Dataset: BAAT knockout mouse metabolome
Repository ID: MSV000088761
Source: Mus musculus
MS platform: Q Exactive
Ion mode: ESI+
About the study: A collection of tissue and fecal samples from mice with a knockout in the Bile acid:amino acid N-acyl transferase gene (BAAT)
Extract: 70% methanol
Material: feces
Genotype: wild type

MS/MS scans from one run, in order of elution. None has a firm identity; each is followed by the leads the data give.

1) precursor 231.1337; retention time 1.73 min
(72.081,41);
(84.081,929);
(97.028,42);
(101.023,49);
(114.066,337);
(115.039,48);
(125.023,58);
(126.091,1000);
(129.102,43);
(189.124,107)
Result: [M+H]+ of C10H18N2O4, probably N,N'-Diacetyl-lysine, CC(=O)NCCCCC(NC(C)=O)C(=O)O. Estimated probability 0.76.
Structure candidates for C10H18N2O4 [M+H]+, most likely first: N,N'-Diacetyl-lysine, CC(=O)NCCCCC(NC(C)=O)C(=O)O 0.76; other 0.24
Fragment ions: 72.081 C4H10N+; 84.081 C5H10N+; 97.028 C5H5O2+; 101.023 C4H5O3+; 115.039 C5H7O3+; 125.023 C6H5O3+; 126.091 C7H12NO+; 129.102 C6H13N2O+; 189.124 C8H17N2O3+ loss of C2H2O

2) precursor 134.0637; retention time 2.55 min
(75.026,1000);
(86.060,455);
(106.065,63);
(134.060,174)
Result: [M+H]+ of C5H11NOS; best candidate, uncertain: N-(2-methylsulfanylethyl)acetamide, CSCCNC(C)=O. Estimated probability 0.56.
Structure candidates for C5H11NOS [M+H]+, most likely first: N-(2-methylsulfanylethyl)acetamide, CSCCNC(C)=O 0.56; other 0.44
Fragment ions: 75.026 C3H7S+ loss of C2H5NO; 86.060 C4H8NO+ loss of CH4S

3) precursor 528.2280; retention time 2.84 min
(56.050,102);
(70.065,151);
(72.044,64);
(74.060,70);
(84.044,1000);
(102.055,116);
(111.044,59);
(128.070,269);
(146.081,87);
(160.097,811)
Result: Best ion formula, uncertain: C20H35N5NaO10+. Another ion of the same compound would help confirm this. Estimated probability 0.52.
Fragment ions: 56.050 C3H6N+; 70.065 C4H8N+; 72.044 C3H6NO+; 74.060 C3H8NO+; 84.044 C4H6NO+; 102.055 C4H8NO2+; 111.044 C6H7O2+; 128.070 C6H10NO2+; 146.081 C6H12NO3+; 160.097 C7H14NO3+

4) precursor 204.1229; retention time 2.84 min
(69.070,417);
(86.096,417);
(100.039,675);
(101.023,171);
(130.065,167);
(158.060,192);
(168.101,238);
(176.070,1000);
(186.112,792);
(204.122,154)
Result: Composition C9H18NO4+; not identified further. Estimated probability 0.91.
Fragment ions: 69.070 C5H9+; 86.096 C5H12N+; 100.039 C4H6NO2+; 101.023 C4H5O3+; 168.101 C9H14NO2+ loss of 2 H2O; 186.112 C9H16NO3+ loss of H2O; 204.122 C9H18NO4+ (precursor)

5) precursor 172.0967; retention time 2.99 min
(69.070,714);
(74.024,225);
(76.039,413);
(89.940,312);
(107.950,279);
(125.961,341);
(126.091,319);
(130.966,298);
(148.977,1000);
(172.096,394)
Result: Composition C8H14NO3+; not identified further.

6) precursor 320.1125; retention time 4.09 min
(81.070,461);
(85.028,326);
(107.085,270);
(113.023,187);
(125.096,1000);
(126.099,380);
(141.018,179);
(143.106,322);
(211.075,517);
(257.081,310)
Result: Best ion formula, uncertain: C16H18NO6+. Estimated probability 0.61.
Fragment ions: 81.070 C6H9+; 85.028 C4H5O2+; 107.085 C8H11+; 113.023 C5H5O3+; 125.096 C8H13O+; 141.018 C6H5O4+; 211.075 C14H11O2+; 257.081 C15H13O4+ loss of CH5NO2

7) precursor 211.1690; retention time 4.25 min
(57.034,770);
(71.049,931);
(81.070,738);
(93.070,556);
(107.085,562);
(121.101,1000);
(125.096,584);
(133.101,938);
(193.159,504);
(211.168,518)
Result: Neutral losses: H2O to 193.159. Fragments with one fitting formula: 125.096 C8H13O+, 107.085 C8H11+, 93.070 C7H9+, 81.070 C6H9+, 71.049 C4H7O+, 57.034 C3H5O+. No confident formula. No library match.

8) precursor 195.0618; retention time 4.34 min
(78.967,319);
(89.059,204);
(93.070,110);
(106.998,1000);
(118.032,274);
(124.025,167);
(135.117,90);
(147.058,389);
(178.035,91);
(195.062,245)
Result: C6H15N2OS2+; most likely C6H14N2OS2 as [M+H]+. No structure assigned. Estimated probability 0.86.
Structure candidates for C6H14N2OS2 [M+H]+, most likely first: CSSCCNC(=O)CCN (in silico) 0.22; other 0.78
Fragment ions: 78.967 CH3S2+; 106.998 C3H7S2+ loss of C3H8N2O; 118.032 C4H8NOS+ loss of C2H7NS; 124.025 C3H10NS2+ loss of C3H5NO; 147.058 C5H11N2OS+ loss of CH4S; 178.035 C6H12NOS2+ loss of NH3; 195.062 C6H15N2OS2+ (precursor)

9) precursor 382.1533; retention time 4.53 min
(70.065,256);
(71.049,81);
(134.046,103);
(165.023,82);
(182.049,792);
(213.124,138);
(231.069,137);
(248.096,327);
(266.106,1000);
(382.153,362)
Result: C16H24N5O4S+; most likely C16H23N5O4S as [M+H]+. No structure assigned. Class: Purine nucleosides. Estimated probability 0.87.
Structure candidates for C16H23N5O4S [M+H]+, most likely first: CSc1nc(NCC=C(C)CO)c2ncn(C3CC(O)C(CO)O3)c2n1 (in silico) 0.20; other 0.80
Fragment ions: 70.065 C4H8N+; 71.049 C4H7O+; 134.046 C5H4N5+; 165.023 C6H5N4S+; 182.049 C6H8N5S+; 213.124 C10H17N2O3+; 266.106 C11H16N5OS+; 382.153 C16H24N5O4S+ (precursor)

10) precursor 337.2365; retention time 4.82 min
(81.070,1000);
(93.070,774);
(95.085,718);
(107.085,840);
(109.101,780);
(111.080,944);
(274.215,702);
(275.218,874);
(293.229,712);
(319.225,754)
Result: Neutral losses: H2O to 319.225. Fragments with one fitting formula: 111.080 C7H11O+, 109.101 C8H13+, 107.085 C8H11+, 95.085 C7H11+, 93.070 C7H9+, 81.070 C6H9+. No confident formula. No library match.

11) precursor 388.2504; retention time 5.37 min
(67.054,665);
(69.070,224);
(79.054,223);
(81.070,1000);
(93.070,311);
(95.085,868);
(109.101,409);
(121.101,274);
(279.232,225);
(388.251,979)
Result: Best ion formula, uncertain: C20H38NO4S+. Estimated probability 0.53.
Fragment ions: 67.054 C5H7+; 69.070 C5H9+; 79.054 C6H7+; 81.070 C6H9+; 93.070 C7H9+; 95.085 C7H11+; 109.101 C8H13+; 279.232 C18H31O2+; 388.251 C20H38NO4S+ (precursor)

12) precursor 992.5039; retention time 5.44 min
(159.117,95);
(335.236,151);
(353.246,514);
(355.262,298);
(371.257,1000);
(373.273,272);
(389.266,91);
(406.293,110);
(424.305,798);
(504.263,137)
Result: Fragments with one fitting formula: 159.117 C12H15+. No confident formula. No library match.

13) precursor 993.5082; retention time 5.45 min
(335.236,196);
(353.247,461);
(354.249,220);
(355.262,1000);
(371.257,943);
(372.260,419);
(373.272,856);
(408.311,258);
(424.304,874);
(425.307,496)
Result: No confident formula. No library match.

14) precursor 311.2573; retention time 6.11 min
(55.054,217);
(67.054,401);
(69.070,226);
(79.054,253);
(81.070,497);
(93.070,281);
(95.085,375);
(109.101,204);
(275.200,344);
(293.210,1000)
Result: Composition C19H35O3+; not identified further. Estimated probability 1.00.
Fragment ions: 55.054 C4H7+; 67.054 C5H7+; 69.070 C5H9+; 79.054 C6H7+; 81.070 C6H9+; 93.070 C7H9+; 95.085 C7H11+; 109.101 C8H13+

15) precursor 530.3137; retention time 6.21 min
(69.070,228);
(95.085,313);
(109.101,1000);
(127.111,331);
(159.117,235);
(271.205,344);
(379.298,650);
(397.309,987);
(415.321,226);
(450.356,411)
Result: Best ion formula, uncertain: C27H48NO7S+. Another ion of the same compound would help confirm this. Estimated probability 0.86.
Fragment ions: 69.070 C5H9+; 95.085 C7H11+; 109.101 C8H13+; 127.111 C8H15O+; 159.117 C12H15+; 271.205 C19H27O+; 450.356 C27H48NO4+ loss of SO3

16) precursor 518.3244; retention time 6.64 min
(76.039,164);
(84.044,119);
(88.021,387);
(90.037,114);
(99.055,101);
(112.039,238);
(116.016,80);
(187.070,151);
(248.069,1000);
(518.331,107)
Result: Best ion formula, uncertain: C26H49NO7P+. A better scan would help confirm this.

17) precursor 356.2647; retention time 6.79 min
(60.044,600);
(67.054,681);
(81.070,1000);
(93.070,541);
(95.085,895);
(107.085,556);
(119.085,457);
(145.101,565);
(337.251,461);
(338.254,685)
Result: Composition C24H35O2+; not identified further. What was isolated is the M+1 isotope of that ion. Estimated probability 0.90.

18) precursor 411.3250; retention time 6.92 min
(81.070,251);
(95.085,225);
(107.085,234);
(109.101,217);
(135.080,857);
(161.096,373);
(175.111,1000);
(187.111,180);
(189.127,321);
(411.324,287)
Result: C28H43O2+; most likely C28H42O2 as [M+H]+. No structure assigned. Class: Prenol lipids. Estimated probability 0.81.
Fragment ions: 81.070 C6H9+; 95.085 C7H11+; 107.085 C8H11+; 109.101 C8H13+; 135.080 C9H11O+; 161.096 C11H13O+; 175.111 C12H15O+; 187.111 C13H15O+; 189.127 C13H17O+; 411.324 C28H43O2+ (precursor)

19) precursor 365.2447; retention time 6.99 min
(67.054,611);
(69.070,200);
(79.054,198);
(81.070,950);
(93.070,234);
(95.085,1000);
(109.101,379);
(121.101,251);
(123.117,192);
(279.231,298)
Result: Fragments with one fitting formula: 123.117 C9H15+, 109.101 C8H13+, 95.085 C7H11+, 93.070 C7H9+, 81.070 C6H9+, 79.054 C6H7+, 69.070 C5H9+, 67.054 C5H7+. Tentative formulas, best first: C18H38O5P+ 0.30. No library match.

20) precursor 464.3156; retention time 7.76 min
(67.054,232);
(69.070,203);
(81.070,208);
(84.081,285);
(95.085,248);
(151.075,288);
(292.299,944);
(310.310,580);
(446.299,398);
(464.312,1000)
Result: Fragments with one fitting formula: 95.085 C7H11+, 84.081 C5H10N+, 81.070 C6H9+, 69.070 C5H9+, 67.054 C5H7+. No confident formula. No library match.

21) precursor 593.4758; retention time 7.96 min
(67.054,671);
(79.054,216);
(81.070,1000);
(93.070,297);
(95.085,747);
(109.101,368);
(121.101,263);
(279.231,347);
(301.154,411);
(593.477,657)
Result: Composition C36H65O6+; not identified further. A better scan would help confirm this. Estimated probability 0.94.
Fragment ions: 67.054 C5H7+; 79.054 C6H7+; 81.070 C6H9+; 93.070 C7H9+; 95.085 C7H11+; 109.101 C8H13+; 279.231 C18H31O2+; 593.477 C36H65O6+ (precursor)

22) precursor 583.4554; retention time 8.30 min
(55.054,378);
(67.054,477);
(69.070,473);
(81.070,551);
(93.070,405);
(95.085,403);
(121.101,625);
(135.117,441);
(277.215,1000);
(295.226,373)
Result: Tentative formulas, best first: C34H63O7+ 0.88. If right, neutral C34H62O7, [M+H]+. Assuming C34H63O7+: main product ions: 295.226 C18H31O3+, 277.215 C18H29O2+, 135.117 C10H15+, 95.085 C7H11+, 93.070 C7H9+, 81.070 C6H9+, 69.070 C5H9+, 67.054 C5H7+, 55.054 C4H7+. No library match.

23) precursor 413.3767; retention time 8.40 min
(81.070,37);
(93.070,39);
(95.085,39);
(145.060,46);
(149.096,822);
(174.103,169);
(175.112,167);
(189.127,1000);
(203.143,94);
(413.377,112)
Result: [M+H-H2O]+ of C29H50O2; a weak lead is alpha-Tocopherol, Cc1c(C)c2c(c(C)c1O)CCC(C)(CCCC(C)CCCC(C)CCCC(C)C)O2 or something close to it. Estimated probability 0.60.
Structure candidates, most likely first: alpha-Tocopherol, Cc1c(C)c2c(c(C)c1O)CCC(C)(CCCC(C)CCCC(C)CCCC(C)C)O2 as [M+H-H2O]+ 0.60; 2,5,7,8-tetramethyl-2-(4,8,12-trimethyltridecyl)chromene, Cc1cc(C)c2c(c1C)OC(C)(CCCC(C)CCCC(C)CCCC(C)C)C=C2 as [M+H]+ (in silico) 0.04; 2-hexadecyl-2,5,7,8-tetramethyl-3,4-dihydrochromen-6-ol, CCCCCCCCCCCCCCCCC1(C)CCc2c(C)c(O)c(C)c(C)c2O1 as [M+H-H2O]+ 0.03; Cc1cc(C)c2c(c1C)OC(C)(CCCC(C)CCCC(C)CCCC(C)C)C(O)C2 as [M+H-H2O]+ 0.03; Cc1c(C)c2c(c(C)c1O)CC(C)(CCCC(C)CCCC(C)CCCC(C)C)OC2 as [M+H-H2O]+ 0.03; other 0.27
Fragment ions: 149.096 C10H13O+; 174.103 C12H14O+•; 175.112 C12H15O+; 189.127 C13H17O+; 203.143 C14H19O+; 413.377 C29H49O+ (precursor)

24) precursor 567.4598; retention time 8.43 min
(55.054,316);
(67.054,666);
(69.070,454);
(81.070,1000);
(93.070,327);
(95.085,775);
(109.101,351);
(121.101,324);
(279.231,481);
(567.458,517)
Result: Best ion formula, uncertain: C34H63O6+. Estimated probability 0.53.
Fragment ions: 55.054 C4H7+; 67.054 C5H7+; 69.070 C5H9+; 81.070 C6H9+; 93.070 C7H9+; 95.085 C7H11+; 109.101 C8H13+; 279.231 C18H31O2+; 567.458 C34H63O6+ (precursor)

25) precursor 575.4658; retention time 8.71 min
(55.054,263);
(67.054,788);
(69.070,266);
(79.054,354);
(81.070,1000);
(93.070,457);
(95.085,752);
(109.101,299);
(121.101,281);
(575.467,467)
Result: Best ion formula, uncertain: C36H63O5+. Estimated probability 0.86.
Fragment ions: 55.054 C4H7+; 67.054 C5H7+; 69.070 C5H9+; 79.054 C6H7+; 81.070 C6H9+; 93.070 C7H9+; 95.085 C7H11+; 109.101 C8H13+; 575.467 C36H63O5+ (precursor)

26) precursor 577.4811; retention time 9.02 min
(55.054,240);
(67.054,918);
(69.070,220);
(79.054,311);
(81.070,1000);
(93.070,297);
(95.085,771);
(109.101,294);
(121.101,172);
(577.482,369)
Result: Composition C36H65O5+; not identified further. A better scan would help confirm this. Estimated probability 0.90.
Fragment ions: 55.054 C4H7+; 67.054 C5H7+; 69.070 C5H9+; 79.054 C6H7+; 81.070 C6H9+; 93.070 C7H9+; 95.085 C7H11+; 109.101 C8H13+; 577.482 C36H65O5+ (precursor)

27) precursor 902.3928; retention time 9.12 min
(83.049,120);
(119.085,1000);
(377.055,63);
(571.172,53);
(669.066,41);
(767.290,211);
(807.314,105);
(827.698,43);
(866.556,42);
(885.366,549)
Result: Neutral losses: NH3 to 885.366. Fragments with one fitting formula: 119.085 C9H11+, 83.049 C5H7O+. No confident formula. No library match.

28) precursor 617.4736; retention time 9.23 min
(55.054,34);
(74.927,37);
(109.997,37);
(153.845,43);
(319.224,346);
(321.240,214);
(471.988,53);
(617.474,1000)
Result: Best ion formula, uncertain: C36H66NaO6+. Estimated probability 0.58.
Fragment ions: 55.054 C4H7+; 319.224 C18H32NaO3+; 321.240 C18H34NaO3+; 617.474 C36H66NaO6+ (precursor)
